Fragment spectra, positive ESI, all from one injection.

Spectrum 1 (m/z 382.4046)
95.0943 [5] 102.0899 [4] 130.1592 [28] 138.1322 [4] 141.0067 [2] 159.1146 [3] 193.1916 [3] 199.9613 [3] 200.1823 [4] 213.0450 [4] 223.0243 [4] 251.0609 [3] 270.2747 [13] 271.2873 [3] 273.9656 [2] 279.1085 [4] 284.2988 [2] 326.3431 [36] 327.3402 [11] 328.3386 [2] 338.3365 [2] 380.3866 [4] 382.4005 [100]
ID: Tentatively amylamine-C20:0, CCCCCCCCCCCCCCCCCCCC(=O)NCCCCC or a related isomer (C25H51NO, [M+H]+). This scan alone may not settle the call. Eluted at 9.6 min.
Peak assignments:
102.0899 = C5H12NO+
130.1592 = C8H20N+
326.3431 = C21H44NO+ (C4H8 lost)
382.4005 = C25H52NO+ (precursor)

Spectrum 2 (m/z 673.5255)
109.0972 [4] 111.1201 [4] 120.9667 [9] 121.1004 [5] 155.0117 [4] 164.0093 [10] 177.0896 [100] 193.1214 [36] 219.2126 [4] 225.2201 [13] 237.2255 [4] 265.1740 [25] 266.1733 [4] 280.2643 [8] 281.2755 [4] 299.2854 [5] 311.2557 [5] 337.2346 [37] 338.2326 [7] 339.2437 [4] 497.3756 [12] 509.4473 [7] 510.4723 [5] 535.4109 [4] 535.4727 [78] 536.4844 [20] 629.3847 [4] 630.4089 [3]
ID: Candidate ion formulas, none certain: C37H74N2O6P+ 0.17. Eluted at 9.7 min.

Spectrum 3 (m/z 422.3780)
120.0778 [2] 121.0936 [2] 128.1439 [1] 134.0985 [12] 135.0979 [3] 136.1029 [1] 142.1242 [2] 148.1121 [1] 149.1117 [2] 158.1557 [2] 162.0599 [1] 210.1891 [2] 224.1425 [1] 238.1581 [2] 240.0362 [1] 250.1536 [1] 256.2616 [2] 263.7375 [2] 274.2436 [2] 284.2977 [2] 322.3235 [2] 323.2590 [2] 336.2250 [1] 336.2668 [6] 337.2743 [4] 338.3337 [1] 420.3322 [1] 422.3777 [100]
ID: Best ion formula, uncertain: C30H48N+. Eluted at 9.6 min.

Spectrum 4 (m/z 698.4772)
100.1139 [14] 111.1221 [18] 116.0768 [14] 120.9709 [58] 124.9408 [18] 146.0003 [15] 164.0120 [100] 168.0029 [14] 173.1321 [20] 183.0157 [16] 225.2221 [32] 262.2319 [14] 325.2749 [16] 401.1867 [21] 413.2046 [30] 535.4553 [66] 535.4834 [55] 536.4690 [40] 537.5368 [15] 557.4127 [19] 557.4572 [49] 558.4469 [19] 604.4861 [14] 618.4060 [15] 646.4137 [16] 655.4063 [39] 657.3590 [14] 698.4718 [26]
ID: Probably PE 31:1, C36H70NO8P, as [M+Na]+. This scan alone may not settle the call. Eluted at 9.6 min.
Peak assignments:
146.0003 = C4H5NO3P+
168.0029 = CH8NNaO5P+
173.1321 = C13H17+
225.2221 = C15H29O+
325.2749 = C20H37O3+
413.2046 = C19H35NaO6P+
535.4834 = C31H68O4P+
536.4690 = C33H62NO4+
618.4060 = C30H62NNaO8P+ (C6H8 lost)
698.4718 = C36H70NNaO8P+ (precursor)

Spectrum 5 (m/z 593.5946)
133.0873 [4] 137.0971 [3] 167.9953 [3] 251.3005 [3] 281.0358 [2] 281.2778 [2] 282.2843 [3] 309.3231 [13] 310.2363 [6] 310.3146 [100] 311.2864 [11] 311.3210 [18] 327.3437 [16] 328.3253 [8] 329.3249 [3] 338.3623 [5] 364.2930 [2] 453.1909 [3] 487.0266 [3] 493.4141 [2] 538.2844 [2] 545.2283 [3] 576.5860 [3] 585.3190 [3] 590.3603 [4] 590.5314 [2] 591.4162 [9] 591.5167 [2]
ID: Ion C38H77N2O2+, likely [M+H]+ of C38H76N2O2; structure open. Much of the strong signal is not assigned to this ion. Eluted at 9.5 min.

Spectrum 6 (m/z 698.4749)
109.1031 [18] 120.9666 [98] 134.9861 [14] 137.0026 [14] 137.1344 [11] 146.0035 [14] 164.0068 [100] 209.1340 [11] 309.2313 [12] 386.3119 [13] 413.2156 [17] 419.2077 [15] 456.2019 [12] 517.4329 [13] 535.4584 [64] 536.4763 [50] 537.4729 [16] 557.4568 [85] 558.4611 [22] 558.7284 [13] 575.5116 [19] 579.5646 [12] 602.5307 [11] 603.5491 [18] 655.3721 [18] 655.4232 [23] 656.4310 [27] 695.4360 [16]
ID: Probably PE 31:1, C36H70NO8P, as [M+Na]+. This scan alone may not settle the call. Eluted at 9.6 min.
Peak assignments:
164.0068 = C2H8NNaO4P+

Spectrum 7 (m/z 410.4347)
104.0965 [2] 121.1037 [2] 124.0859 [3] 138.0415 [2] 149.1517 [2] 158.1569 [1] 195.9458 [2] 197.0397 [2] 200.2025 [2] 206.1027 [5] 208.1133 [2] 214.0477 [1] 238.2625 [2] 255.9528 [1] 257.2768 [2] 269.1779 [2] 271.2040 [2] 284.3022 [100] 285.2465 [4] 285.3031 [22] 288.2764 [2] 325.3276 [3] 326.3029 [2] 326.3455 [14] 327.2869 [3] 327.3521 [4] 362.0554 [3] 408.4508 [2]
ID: Ion formula C27H56NO+; adduct and structure open. This scan alone may not settle the call. Much of the strong signal is not assigned to this ion. Eluted at 9.6 min.

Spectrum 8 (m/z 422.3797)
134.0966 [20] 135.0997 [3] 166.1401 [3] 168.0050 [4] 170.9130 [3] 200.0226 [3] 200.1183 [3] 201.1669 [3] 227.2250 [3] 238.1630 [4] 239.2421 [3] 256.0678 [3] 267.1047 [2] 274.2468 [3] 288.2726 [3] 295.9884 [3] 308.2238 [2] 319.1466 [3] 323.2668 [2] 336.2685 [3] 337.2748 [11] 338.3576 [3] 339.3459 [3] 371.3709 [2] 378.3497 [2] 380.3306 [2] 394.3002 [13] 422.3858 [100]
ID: Mass differences fit C3H6 to 380.3306. By mass alone: 134.0966 C9H12N+. Eluted at 9.5 min.

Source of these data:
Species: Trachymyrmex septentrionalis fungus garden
MS platform: maXis
Study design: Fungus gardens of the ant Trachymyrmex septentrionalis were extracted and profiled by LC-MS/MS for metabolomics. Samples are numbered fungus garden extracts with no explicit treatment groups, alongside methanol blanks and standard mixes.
Sample: material: fungus garden; method: C18 UHPLC, maXis Q-TOF ESI; extract: DCM:MeOH 2:1
Data set: 20180213 NSF FGA metadata MassIVE
Tags: Fungus-growing Ants, Trachymyrmex septentrionalis
